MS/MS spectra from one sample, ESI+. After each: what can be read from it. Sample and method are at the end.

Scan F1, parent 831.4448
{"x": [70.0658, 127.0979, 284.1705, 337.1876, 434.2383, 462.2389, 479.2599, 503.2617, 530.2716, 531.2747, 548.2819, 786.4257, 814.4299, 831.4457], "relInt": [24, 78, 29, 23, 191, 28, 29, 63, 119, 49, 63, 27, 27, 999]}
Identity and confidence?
Fragments with one fitting formula: 127.0979 C5H11N4+, 70.0658 C4H8N+. No formula scored well. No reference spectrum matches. Eluted at 8.6 min.

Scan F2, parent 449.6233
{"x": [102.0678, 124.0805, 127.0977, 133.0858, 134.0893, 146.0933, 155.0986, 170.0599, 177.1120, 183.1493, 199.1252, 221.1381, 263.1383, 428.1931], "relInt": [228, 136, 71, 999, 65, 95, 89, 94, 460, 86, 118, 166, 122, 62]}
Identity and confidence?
Fragments with one fitting formula: 127.0977 C5H11N4+. No formula scored well. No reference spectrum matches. Eluted at 8.6 min.

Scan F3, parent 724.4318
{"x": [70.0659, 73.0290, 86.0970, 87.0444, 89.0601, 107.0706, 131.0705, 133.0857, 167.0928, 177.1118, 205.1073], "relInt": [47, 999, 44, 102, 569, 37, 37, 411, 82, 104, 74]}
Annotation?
Fragments with one fitting formula: 89.0601 C4H9O2+, 87.0444 C4H7O2+, 73.0290 C3H5O2+. No formula scored well. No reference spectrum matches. Eluted at 8.5 min.

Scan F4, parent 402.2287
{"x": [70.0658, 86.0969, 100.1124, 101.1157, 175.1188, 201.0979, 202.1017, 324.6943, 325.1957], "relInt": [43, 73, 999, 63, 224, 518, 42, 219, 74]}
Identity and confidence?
Fragments with one fitting formula: 100.1124 C6H14N+, 86.0969 C5H12N+. No formula scored well. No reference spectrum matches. Eluted at 8.7 min.

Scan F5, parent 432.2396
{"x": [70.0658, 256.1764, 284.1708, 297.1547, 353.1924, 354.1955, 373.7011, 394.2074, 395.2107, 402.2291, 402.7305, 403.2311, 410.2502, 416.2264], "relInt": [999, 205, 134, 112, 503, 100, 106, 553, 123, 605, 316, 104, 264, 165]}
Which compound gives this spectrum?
Fragments with one fitting formula: 70.0658 C4H8N+. No formula scored well. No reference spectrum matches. Eluted at 8.3 min.

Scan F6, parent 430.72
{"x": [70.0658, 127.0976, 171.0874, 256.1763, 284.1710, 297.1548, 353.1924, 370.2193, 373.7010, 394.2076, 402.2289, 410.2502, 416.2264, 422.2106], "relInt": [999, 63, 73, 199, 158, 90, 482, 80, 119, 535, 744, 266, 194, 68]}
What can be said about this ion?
Fragments with one fitting formula: 171.0874 C6H11N4O2+, 127.0976 C5H11N4+, 70.0658 C4H8N+. No formula scored well. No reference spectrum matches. Eluted at 8.3 min.

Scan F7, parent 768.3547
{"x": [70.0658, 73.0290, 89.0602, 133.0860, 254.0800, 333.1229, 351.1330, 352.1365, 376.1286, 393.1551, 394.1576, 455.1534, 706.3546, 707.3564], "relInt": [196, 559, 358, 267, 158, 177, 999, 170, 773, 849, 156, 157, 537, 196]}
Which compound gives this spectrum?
Fragments with one fitting formula: 89.0602 C4H9O2+, 73.0290 C3H5O2+, 70.0658 C4H8N+. No formula scored well. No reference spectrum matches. Eluted at 8.6 min.

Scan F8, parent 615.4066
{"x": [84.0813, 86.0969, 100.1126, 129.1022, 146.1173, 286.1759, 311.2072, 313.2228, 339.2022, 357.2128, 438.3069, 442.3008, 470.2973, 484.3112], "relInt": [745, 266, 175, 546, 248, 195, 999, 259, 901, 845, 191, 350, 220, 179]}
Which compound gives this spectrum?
Fragments with one fitting formula: 100.1126 C6H14N+, 86.0969 C5H12N+, 84.0813 C5H10N+. No formula scored well. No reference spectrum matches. Eluted at 8.5 min.

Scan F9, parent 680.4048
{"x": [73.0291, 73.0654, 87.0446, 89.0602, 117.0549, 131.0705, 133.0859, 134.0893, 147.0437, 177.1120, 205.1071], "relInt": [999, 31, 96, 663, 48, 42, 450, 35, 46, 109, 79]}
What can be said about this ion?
Fragments with one fitting formula: 89.0602 C4H9O2+, 87.0446 C4H7O2+, 73.0291 C3H5O2+. No formula scored well. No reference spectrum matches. Eluted at 8.4 min.

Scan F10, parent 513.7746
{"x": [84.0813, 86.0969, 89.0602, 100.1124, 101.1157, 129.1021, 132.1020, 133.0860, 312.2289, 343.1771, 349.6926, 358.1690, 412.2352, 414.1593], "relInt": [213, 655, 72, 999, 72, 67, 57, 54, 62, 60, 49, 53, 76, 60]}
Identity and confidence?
Fragments with one fitting formula: 132.1020 C6H14NO2+, 100.1124 C6H14N+, 89.0602 C4H9O2+, 86.0969 C5H12N+, 84.0813 C5H10N+. No formula scored well. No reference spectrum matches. Eluted at 8.7 min.

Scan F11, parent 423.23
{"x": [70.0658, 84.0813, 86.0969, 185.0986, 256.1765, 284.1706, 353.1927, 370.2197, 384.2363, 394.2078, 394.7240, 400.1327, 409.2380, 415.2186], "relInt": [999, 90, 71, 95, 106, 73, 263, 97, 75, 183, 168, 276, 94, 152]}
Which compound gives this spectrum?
Fragments with one fitting formula: 86.0969 C5H12N+, 84.0813 C5H10N+, 70.0658 C4H8N+. No formula scored well. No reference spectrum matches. Eluted at 8.3 min.

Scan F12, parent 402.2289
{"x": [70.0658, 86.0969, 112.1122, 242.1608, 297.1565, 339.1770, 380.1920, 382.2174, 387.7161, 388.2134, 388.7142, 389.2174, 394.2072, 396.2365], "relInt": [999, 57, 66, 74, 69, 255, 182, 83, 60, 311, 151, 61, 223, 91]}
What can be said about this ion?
Fragments with one fitting formula: 112.1122 C7H14N+, 86.0969 C5H12N+, 70.0658 C4H8N+. No formula scored well. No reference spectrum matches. Eluted at 8.3 min.

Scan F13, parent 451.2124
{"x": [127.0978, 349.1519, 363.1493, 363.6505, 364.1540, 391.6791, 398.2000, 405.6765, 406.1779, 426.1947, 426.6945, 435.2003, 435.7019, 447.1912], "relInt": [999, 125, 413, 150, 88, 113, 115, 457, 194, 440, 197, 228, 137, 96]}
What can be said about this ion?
Fragments with one fitting formula: 127.0978 C5H11N4+. No formula scored well. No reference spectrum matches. Eluted at 8.4 min.

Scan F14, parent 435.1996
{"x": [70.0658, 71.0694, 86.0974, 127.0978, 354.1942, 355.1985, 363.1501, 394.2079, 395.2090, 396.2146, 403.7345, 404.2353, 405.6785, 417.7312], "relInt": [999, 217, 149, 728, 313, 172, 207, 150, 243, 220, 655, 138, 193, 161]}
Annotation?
Fragments with one fitting formula: 127.0978 C5H11N4+, 70.0658 C4H8N+. No formula scored well. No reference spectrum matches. Eluted at 8.4 min.

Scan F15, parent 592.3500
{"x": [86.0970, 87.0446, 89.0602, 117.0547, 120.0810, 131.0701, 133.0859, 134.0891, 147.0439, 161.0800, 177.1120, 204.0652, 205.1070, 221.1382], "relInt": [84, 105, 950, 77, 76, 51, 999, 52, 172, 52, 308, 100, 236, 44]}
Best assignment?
Fragments with one fitting formula: 120.0810 C8H10N+, 117.0547 C5H9O3+, 89.0602 C4H9O2+, 87.0446 C4H7O2+, 86.0970 C5H12N+. No formula scored well. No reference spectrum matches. Eluted at 8.2 min.

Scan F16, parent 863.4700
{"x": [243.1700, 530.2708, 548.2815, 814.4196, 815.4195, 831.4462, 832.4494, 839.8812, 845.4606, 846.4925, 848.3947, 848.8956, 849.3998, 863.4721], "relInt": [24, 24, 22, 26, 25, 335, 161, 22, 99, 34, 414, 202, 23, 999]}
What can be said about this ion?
No formula scored well. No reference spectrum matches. Eluted at 8.7 min.

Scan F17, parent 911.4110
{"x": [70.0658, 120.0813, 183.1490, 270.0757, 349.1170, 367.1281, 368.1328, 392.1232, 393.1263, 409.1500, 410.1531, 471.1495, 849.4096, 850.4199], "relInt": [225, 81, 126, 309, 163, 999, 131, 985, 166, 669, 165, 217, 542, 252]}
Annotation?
Fragments with one fitting formula: 120.0813 C8H10N+, 70.0658 C4H8N+. No formula scored well. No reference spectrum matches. Eluted at 8.8 min.

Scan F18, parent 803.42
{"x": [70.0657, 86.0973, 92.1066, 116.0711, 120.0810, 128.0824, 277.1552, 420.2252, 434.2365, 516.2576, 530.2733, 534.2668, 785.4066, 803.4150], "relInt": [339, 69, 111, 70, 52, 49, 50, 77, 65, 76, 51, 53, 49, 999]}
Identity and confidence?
Fragments with one fitting formula: 128.0824 C5H10N3O+, 120.0810 C8H10N+, 116.0711 C5H10NO2+, 86.0973 C5H12N+, 70.0657 C4H8N+. No formula scored well. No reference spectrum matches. Eluted at 8.4 min.

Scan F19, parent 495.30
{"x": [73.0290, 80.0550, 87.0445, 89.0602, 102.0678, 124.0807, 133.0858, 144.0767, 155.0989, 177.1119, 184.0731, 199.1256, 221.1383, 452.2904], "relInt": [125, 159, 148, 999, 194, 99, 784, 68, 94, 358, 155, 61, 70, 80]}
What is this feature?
Fragments with one fitting formula: 144.0767 C5H10N3O2+, 89.0602 C4H9O2+, 87.0445 C4H7O2+, 73.0290 C3H5O2+. No formula scored well. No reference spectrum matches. Eluted at 8.7 min.

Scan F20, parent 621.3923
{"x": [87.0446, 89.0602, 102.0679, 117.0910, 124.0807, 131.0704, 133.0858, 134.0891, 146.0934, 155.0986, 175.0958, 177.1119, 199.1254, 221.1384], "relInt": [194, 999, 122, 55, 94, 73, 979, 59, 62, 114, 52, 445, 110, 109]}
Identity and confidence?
Fragments with one fitting formula: 131.0704 C6H11O3+, 117.0910 C6H13O2+, 89.0602 C4H9O2+, 87.0446 C4H7O2+. No formula scored well. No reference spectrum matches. Eluted at 8.5 min.

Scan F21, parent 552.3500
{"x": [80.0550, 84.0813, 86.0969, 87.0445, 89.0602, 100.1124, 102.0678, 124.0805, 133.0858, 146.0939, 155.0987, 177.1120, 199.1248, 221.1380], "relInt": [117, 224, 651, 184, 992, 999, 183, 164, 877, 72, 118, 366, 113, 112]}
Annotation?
Fragments with one fitting formula: 100.1124 C6H14N+, 89.0602 C4H9O2+, 87.0445 C4H7O2+, 86.0969 C5H12N+, 84.0813 C5H10N+. No formula scored well. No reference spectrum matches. Eluted at 8.8 min.

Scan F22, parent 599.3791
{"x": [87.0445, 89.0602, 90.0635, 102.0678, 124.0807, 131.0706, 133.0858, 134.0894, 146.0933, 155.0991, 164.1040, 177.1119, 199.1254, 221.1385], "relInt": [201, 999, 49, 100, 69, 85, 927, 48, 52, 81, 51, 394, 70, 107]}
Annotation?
Fragments with one fitting formula: 131.0706 C6H11O3+, 89.0602 C4H9O2+, 87.0445 C4H7O2+. No formula scored well. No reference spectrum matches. Eluted at 8.5 min.

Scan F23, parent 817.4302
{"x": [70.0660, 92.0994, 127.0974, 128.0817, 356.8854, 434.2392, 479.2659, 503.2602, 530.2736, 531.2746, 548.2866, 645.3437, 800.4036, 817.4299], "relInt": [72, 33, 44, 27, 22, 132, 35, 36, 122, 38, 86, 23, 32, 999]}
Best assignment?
Fragments with one fitting formula: 128.0817 C5H10N3O+, 70.0660 C4H8N+. No formula scored well. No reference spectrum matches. Eluted at 8.4 min.

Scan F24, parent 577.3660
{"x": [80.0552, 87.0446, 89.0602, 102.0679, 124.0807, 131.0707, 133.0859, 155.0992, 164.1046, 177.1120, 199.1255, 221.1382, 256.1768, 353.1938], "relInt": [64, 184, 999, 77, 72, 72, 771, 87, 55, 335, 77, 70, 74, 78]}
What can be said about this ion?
Fragments with one fitting formula: 131.0707 C6H11O3+, 89.0602 C4H9O2+, 87.0446 C4H7O2+. No formula scored well. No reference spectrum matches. Eluted at 8.4 min.

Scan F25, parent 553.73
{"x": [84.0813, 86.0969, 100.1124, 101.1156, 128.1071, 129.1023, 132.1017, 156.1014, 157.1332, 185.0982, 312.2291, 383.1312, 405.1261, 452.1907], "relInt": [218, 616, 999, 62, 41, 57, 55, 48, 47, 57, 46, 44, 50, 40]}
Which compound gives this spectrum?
Fragments with one fitting formula: 129.1023 C6H13N2O+, 100.1124 C6H14N+, 86.0969 C5H12N+, 84.0813 C5H10N+. No formula scored well. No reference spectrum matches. Eluted at 8.7 min.

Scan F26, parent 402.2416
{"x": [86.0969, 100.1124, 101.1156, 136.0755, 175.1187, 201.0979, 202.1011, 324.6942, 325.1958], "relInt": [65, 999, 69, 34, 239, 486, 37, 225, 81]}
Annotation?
Fragments with one fitting formula: 100.1124 C6H14N+, 86.0969 C5H12N+. No formula scored well. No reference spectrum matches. Eluted at 8.8 min.

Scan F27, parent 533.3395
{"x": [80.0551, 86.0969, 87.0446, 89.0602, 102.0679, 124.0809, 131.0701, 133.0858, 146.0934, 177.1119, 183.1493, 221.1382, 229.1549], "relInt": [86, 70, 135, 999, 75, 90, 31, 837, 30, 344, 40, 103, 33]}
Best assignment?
Fragments with one fitting formula: 89.0602 C4H9O2+, 87.0446 C4H7O2+, 86.0969 C5H12N+. No formula scored well. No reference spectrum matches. Eluted at 8.3 min.

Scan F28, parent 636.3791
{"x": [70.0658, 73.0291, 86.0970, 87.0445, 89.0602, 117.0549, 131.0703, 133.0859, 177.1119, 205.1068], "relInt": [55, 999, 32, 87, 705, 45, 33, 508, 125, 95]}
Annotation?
Fragments with one fitting formula: 89.0602 C4H9O2+, 87.0445 C4H7O2+, 73.0291 C3H5O2+, 70.0658 C4H8N+. No formula scored well. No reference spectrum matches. Eluted at 8.3 min.

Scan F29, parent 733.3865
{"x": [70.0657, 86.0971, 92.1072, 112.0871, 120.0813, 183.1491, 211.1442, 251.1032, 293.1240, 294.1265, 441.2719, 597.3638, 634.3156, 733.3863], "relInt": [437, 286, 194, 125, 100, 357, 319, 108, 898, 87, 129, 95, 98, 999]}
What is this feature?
Fragments with one fitting formula: 120.0813 C8H10N+, 112.0871 C5H10N3+, 86.0971 C5H12N+, 70.0657 C4H8N+. No formula scored well. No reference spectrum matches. Eluted at 8.5 min.

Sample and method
Species: Theonella swinhoei
Acquired on: Q Exactive
Preparation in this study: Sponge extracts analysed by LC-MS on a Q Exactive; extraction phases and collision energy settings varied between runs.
This injection: material: sponge tissue
Data set: Theonella swinhoei (white chemotype)
MassIVE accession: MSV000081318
